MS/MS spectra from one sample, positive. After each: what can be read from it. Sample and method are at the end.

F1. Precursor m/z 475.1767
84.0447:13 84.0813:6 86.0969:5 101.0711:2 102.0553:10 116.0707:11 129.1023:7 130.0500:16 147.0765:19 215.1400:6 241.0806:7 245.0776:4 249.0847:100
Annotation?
Fragments with one fitting formula: 147.0765 C5H11N2O3+, 130.0500 C5H8NO3+, 129.1023 C6H13N2O+, 116.0707 C5H10NO2+, 102.0553 C4H8NO2+, 86.0969 C5H12N+, 84.0813 C5H10N+, 84.0447 C4H6NO+. No confident formula. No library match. RT = 37 s

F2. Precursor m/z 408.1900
84.0445:36[C4H6NO+] 87.0554:65[C3H7N2O+] 98.0238:20[C4H4NO2+] 110.0713:40[C5H8N3+] 115.0503:26[C4H7N2O2+] 120.0810:25[C8H10N+] 128.1071:29[C7H14NO+] 132.0768:100[C4H10N3O2+] 136.0756:21[C8H10NO+] 166.0613:11[C7H8N3O2+] 176.0707:38[C10H10NO2+] 181.0609:12[C8H9N2O3+] 198.0872:10[C8H12N3O3+] 209.0556:27[C9H9N2O4+] 219.1607:39[C12H19N4+] 226.0823:55[C9H12N3O4+] 234.1240:27[C12H16N3O2+] 243.1094:49[C9H15N4O4+] 245.1132:65[C10H17N2O5+] 247.1564:38[C13H19N4O+] 275.1501:32 276.1351:11[C14H18N3O3+] 293.1612:23[C14H21N4O3+] 311.1015:23 328.1287:26[C17H18N3O4+ loss of CH8N2O2] 332.1259:7 373.1521:12[C18H21N4O5+ loss of H2O + NH3] 374.1351:23
Best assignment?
Likely Asn-Gln-Phe, NC(=O)CCC(NC(=O)C(N)CC(N)=O)C(=O)NC(Cc1ccccc1)C(=O)O or a close isomer (C18H25N5O6, [M+H]+). RT = 74 s.
Structure candidates for C18H25N5O6 [M+H]+, most likely first: Asn-Gln-Phe, NC(=O)CCC(NC(=O)C(N)CC(N)=O)C(=O)NC(Cc1ccccc1)C(=O)O: 71%; something else: 29%

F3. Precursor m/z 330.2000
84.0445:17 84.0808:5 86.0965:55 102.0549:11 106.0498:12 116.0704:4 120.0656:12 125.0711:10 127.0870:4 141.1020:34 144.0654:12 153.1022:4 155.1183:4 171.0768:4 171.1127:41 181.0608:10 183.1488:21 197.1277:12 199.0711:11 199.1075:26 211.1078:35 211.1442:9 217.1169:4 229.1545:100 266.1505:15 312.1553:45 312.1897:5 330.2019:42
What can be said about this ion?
Fragments with one fitting formula: 125.0711 C6H9N2O+, 120.0656 C4H10NO3+, 106.0498 C3H8NO3+, 102.0549 C4H8NO2+, 86.0965 C5H12N+, 84.0808 C5H10N+, 84.0445 C4H6NO+. Commonly read as 86.0965 (leucine or isoleucine immonium), 84.0445 (glutamate or glutamine fragment), though other structures fit. No confident formula. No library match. RT = 91 s

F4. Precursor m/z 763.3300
84.0810:33[C5H10N+] 101.1077:6[C5H13N2+] 120.0805:3 129.1021:49[C6H13N2O+] 130.0868:16[C6H12NO2+] 147.1128:36[C6H15N2O2+] 166.0506:5[C8H8NO3+] 184.0604:24[C8H10NO4+] 194.0456:5 209.1290:3 212.0551:93[C9H10NO5+] 217.1339:24[C13H17N2O+] 226.1546:26[C11H20N3O2+] 244.1656:100[C11H22N3O3+] 245.1283:3 276.0535:41[C10H14NO6S+] 281.1152:4 309.1090:15 345.1102:38 373.1073:15 428.1804:18 456.1823:4 488.2834:3 492.1785:9 639.2260:3 699.3355:63 730.2330:3 763.3311:98[C35H51N6O11S+ precursor]
What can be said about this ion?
Ion formula probably C35H51N6O11S+. RT = 135 s

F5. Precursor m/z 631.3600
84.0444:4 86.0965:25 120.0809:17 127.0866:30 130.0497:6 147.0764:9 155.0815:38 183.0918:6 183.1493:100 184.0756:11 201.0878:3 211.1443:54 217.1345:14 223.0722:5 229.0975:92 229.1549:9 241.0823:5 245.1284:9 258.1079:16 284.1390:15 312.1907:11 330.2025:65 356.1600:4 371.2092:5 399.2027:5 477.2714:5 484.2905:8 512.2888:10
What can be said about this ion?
Fragments with one fitting formula: 155.0815 C7H11N2O2+, 147.0764 C5H11N2O3+, 130.0497 C5H8NO3+, 127.0866 C6H11N2O+, 120.0809 C8H10N+, 86.0965 C5H12N+. Commonly read as 120.0809 (phenylalanine immonium), though other structures fit. Formula candidates: C34H51N2O9+ (score 0.15, explains 92%). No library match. RT = 158 s

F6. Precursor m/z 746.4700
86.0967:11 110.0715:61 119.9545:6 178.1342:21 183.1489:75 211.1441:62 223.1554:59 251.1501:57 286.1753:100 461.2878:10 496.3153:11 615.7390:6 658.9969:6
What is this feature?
Fragments with one fitting formula: 110.0715 C5H8N3+, 86.0967 C5H12N+. Commonly read as 110.0715 (histidine immonium), though other structures fit. No confident formula. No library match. RT = 165 s

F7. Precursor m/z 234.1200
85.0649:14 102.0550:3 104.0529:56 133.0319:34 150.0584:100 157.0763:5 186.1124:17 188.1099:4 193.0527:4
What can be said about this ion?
Fragments with one fitting formula: 85.0649 C5H9O+. No confident formula. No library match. RT = 166 s

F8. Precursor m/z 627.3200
86.0966:78[C5H12N+] 104.0529:11[C4H10NS+] 116.0709:10[C5H10NO2+] 120.0807:100[C8H10N+] 127.0866:41[C6H11N2O+] 150.1110:7 155.0815:82[C7H11N2O2+] 183.1498:82[C10H19N2O+] 187.0184:7 211.1439:33[C11H19N2O2+] 217.1354:68 229.1545:65[C11H21N2O3+] 240.1710:15[C12H22N3O2+] 245.1288:27[C14H17N2O2+] 252.1339:15[C12H18N3O3+] 268.1662:14[C13H22N3O3+] 286.1725:8[C8H24N5O6+] 337.2238:40 340.1335:30 365.2193:17[C18H29N4O4+] 383.2295:16[C18H31N4O5+] 425.2204:11 484.2943:14 512.2869:35[C27H38N5O5+] 568.2444:10[C25H38N5O8S+ loss of C3H9N]
What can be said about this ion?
C28H47N6O8S+; most likely C28H46N6O8S as [M+H]+. No structure assigned. This scan alone may not settle the call. RT = 170 s

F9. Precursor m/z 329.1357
136.9064:2 140.1054:2 170.0802:3 225.1261:2[C14H18NaO+] 255.0628:27[C13H12NaO4+ loss of C4H10O] 284.3141:3 329.1353:100[C17H22NaO5+ precursor]
What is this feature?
Ion formula probably C17H22NaO5+. RT = 194 s

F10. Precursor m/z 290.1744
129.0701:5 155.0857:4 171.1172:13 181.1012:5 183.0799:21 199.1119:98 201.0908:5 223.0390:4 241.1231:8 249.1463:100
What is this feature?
Mass differences fit C3H9NO2 to 199.1119. Fragments with one fitting formula: 171.1172 C13H15+, 129.0701 C10H9+. No confident formula. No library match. RT = 248 s

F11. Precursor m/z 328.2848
80.9481:4 81.0701:15[C6H9+] 95.0856:22[C7H11+] 107.0855:4[C8H11+] 109.1013:8[C8H13+] 121.1012:5[C9H13+] 123.1175:4[C9H15+] 135.1172:6[C10H15+] 195.1391:5 243.2112:4 261.2200:6 279.2318:100[C18H31O2+ loss of CH7NO]
Annotation?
Ion formula probably C19H38NO3+. This spectrum alone may not be enough to confirm it. RT = 321 s

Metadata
Listed for the study as a whole: Pseudomonas, Bacillus
Acquired on: Q Exactive
Study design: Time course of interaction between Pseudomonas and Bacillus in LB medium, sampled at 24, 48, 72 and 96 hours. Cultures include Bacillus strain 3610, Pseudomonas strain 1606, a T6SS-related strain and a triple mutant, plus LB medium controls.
Time: 96 hours
Medium: LB
Study: Pseud Bac timecourse
